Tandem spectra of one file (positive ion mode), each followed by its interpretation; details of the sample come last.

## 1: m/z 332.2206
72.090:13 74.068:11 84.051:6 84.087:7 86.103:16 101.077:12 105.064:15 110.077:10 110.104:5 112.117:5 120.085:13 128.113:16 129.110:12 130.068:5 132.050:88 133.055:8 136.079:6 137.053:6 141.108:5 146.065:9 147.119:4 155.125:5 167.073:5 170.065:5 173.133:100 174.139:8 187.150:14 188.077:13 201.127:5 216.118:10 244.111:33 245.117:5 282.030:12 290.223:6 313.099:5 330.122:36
C15H30N3O5+; most likely C15H29N3O5 as [M+H]+. No structure assigned. Much of the strong signal is not assigned to this ion. RT = 176 s

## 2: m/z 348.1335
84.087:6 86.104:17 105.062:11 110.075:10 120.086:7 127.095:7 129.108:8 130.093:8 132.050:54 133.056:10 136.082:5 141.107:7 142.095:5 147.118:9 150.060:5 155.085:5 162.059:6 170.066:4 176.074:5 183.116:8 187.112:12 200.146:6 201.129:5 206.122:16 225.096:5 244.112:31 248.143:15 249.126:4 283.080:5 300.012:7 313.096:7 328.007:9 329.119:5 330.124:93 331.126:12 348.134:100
Neutral losses: H2O to 330.124. Fragments with one fitting formula: 147.118 C11H15+. RT = 177 s

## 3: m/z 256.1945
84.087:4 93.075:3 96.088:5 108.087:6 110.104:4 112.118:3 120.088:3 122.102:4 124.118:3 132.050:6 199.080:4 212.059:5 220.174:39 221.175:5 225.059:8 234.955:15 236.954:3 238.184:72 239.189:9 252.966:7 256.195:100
Ion formula probably C14H26NO3+. A better scan would help confirm this. RT = 178 s

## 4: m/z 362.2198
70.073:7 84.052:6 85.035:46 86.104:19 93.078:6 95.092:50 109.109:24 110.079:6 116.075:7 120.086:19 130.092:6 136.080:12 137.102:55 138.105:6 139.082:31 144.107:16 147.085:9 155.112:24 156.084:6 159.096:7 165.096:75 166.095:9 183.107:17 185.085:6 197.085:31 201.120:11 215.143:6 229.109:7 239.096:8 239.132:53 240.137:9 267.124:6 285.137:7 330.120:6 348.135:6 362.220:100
Ion formula probably C17H32NO7+. Much of the strong signal is not assigned to this ion. RT = 179 s

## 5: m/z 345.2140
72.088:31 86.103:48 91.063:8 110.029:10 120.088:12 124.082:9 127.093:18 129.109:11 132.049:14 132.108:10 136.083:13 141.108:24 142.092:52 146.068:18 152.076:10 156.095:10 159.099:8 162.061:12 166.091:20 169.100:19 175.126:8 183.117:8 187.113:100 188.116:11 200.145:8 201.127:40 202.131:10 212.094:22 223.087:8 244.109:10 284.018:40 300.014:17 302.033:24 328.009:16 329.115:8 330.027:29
The ion is C15H29N4O5+. A better scan would help confirm this. Much of the strong signal is not assigned to this ion. RT = 180 s

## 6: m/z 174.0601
91.062:7 104.055:10[C4H10NS+ (C3H2O2 lost)] 117.062:5 118.072:8 128.055:100[C6H10NS+ (CH2O2 lost)] 129.052:11 130.071:5 132.050:37 133.054:5 146.065:69[C6H12NOS+ (CO lost)] 147.068:6
Ion formula probably C7H12NO2S+. This ion alone may not settle the call. RT = 183 s

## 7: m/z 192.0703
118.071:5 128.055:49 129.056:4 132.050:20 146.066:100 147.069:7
Neutral losses: CH2O2 to 146.066, C2H4O2 to 132.050, CH2O2 + H2O to 128.055. RT = 184 s

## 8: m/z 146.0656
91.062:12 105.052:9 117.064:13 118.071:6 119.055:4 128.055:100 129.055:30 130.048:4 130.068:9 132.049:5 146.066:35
Ion formula probably C6H12NOS+. A better scan would help confirm this. RT = 185 s

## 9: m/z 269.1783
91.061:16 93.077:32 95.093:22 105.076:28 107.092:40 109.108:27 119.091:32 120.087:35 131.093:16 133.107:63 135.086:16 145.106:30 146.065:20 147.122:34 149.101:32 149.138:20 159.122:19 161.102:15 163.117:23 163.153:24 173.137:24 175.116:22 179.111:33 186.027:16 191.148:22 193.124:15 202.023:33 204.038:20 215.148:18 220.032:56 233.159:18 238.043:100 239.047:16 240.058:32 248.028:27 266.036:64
Ion formula probably C15H25O4+. A better scan would help confirm this. Much of the strong signal is not assigned to this ion. RT = 186 s

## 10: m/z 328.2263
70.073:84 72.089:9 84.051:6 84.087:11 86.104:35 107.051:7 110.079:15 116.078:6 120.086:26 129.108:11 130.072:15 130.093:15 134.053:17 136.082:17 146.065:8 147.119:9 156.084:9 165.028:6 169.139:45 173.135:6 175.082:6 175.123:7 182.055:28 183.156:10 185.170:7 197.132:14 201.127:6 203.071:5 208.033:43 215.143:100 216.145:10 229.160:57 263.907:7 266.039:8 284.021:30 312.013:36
Ion formula probably C16H30N3O4+. A better scan would help confirm this. Much of the strong signal is not assigned to this ion. RT = 187 s

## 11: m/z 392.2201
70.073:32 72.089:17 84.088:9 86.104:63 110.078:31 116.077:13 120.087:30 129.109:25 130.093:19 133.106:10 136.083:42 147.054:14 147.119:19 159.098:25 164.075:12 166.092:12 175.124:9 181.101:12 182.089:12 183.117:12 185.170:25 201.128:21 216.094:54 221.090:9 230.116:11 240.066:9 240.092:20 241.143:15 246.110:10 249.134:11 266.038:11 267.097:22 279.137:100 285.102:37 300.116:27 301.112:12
Ion formula probably C20H30N3O5+. A better scan would help confirm this. RT = 190 s

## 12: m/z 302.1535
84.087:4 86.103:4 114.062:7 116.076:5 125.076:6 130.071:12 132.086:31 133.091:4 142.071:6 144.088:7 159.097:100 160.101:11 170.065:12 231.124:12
Ion formula probably C16H20N3O3+. A better scan would help confirm this. Much of the strong signal is not assigned to this ion. RT = 191 s

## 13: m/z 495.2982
84.088:2 98.103:2 100.082:4 112.118:8 113.077:1 129.145:4 155.123:10 169.139:2 171.154:2 212.180:1 213.095:2 225.095:8 226.098:1 229.207:3 253.089:4[C16H13O3+] 271.100:3 324.162:2[C20H22NO3+] 350.178:5[C22H24NO3+] 351.181:2 368.189:2[C22H26NO4+] 369.187:1 421.215:11[C25H29N2O4+ (C3H10N2 lost)] 422.218:3 438.241:2[C25H32N3O4+ (C3H7N lost)] 452.256:9[C26H34N3O4+ (C2H5N lost)] 453.261:3 466.272:27[C27H36N3O4+ (CH3N lost)] 467.275:10 468.278:1 478.272:12[C28H36N3O4+ (NH3 lost)] 479.274:5 495.298:100[precursor]
C28H39N4O4+; most likely C28H38N4O4 as [M+H]+. No structure assigned. Likely class: Macrolactams. RT = 192 s.
Possible structures for C28H38N4O4 [M+H]+ (probability): O=C1CC2NCCCNCCCCN(CCCN1)C(=O)CCc1ccc(O)c(c1)Oc1ccc2cc1 (in silico), p=17% | other, p=83%

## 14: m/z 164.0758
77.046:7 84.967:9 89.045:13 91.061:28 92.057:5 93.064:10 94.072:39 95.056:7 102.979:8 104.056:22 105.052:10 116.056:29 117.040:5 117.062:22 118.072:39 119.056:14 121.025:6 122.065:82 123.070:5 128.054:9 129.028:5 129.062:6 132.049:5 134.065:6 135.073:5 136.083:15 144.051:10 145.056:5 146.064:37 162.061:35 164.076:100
Ion formula probably C6H14NO2S+. A better scan would help confirm this. RT = 193 s

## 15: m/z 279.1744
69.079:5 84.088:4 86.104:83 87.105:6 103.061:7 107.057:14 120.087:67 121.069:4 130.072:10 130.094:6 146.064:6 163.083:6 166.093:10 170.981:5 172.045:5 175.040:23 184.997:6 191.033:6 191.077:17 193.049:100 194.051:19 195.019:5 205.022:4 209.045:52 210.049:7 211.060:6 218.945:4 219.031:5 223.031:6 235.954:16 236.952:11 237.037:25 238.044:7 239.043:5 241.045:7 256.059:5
Ion formula probably C15H23N2O3+. A better scan would help confirm this. Much of the strong signal is not assigned to this ion. RT = 194 s

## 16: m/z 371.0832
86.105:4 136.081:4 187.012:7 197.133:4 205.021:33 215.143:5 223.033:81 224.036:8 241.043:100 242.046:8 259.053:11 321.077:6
Likely metal adduct ion. A better scan would help confirm this. RT = 196 s

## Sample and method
Acquired on: impact
Run type: pooled QC
Method: LC-MS C18 positive ESI, maXis Impact
